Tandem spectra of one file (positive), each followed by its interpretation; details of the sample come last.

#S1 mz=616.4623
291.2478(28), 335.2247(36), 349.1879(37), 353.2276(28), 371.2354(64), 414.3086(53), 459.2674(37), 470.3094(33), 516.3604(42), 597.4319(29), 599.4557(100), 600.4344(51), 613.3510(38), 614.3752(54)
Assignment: Composition C30H66NO11+; not identified further. A better scan would help confirm this. It comes off at 23.1 min.

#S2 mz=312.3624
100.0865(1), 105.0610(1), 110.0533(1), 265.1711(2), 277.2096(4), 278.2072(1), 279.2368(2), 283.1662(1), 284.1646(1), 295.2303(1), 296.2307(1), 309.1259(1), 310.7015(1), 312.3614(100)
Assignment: Small ions: 100.0865 C4H10N3+. It comes off at 23.1 min.

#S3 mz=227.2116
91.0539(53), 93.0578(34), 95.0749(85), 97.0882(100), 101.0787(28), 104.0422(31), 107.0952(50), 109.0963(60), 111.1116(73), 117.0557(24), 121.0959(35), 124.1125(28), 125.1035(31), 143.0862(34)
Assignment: Small ions: 124.1125 C8H14N+. It comes off at 23.5 min.

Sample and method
Species: Niallia circulans
MS platform: micrOTOF-Q II
Preparation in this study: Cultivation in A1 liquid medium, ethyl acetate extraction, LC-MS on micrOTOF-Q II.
Medium: A1 liquid medium
Material: culture extract
Extract: ethyl acetate
Project: Dataset Creation from GNPS Molcular Networking - LOTE03
Keywords: Marine, Bacteria
